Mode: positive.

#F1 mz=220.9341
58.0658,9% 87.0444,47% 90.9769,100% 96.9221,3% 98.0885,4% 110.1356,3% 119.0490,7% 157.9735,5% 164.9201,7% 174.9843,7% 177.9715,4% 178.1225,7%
Likely inorganic or metal-containing ion. Estimated probability 0.80. Observed at 3.7 min.

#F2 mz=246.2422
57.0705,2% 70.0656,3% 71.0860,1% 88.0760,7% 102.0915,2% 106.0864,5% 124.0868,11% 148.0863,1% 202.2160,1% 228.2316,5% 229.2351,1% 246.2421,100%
The ion is C14H32NO2+. Likely class: Fatty Acyls. Estimated probability 1.00. Observed at 3.8 min.
Peak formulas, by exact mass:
  57.0705 = C4H9+
  71.0860 = C5H11+
  202.2160 = C12H28NO+ loss of C2H4O
  228.2316 = C14H30NO+ loss of H2O
  246.2421 = C14H32NO2+ (precursor)

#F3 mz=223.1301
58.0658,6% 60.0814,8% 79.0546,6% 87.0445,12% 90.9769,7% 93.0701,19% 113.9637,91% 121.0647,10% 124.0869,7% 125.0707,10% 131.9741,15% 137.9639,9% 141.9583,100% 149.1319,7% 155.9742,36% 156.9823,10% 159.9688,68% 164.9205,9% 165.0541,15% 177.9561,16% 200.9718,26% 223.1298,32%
The ion is C11H20NaO3+. Another ion of the same compound would help confirm this. Much of the strong signal is not assigned to this ion. Observed at 3.8 min.

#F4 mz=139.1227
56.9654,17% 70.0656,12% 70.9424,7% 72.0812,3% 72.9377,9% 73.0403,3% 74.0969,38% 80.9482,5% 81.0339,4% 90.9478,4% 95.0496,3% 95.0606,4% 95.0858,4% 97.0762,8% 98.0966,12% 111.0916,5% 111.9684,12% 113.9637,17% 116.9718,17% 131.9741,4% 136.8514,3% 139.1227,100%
Best ion formula, uncertain: C8H15N2+. The call may need more than this one scan. Observed at 3.8 min.

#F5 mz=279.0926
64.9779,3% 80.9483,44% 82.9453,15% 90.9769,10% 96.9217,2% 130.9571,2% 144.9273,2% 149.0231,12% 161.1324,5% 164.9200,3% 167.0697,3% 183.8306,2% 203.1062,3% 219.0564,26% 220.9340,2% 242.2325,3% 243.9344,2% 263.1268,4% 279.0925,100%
The ion is C18H16OP+. A better scan would help confirm this. Observed at 3.8 min.

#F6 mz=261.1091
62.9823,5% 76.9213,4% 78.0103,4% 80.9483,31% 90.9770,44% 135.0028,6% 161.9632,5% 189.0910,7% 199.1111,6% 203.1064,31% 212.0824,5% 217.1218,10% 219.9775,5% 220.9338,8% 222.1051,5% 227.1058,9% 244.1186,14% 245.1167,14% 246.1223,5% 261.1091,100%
The ion is C13H18NaO4+. Another ion of the same compound would help confirm this. Observed at 3.8 min.

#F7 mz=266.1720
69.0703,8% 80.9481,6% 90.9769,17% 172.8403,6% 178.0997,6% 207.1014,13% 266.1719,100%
Best ion formula, uncertain: C13H25NNaO3+. Another ion of the same compound would help confirm this. Observed at 3.8 min.

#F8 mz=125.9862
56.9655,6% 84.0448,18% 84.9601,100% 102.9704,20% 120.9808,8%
Reads as calcium adduct ion (CaC3H4NO2+). Estimated probability 0.65. Observed at 3.8 min.

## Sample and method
Organism: Homo sapiens
Instrument: Q Exactive
Material: blood plasma
Data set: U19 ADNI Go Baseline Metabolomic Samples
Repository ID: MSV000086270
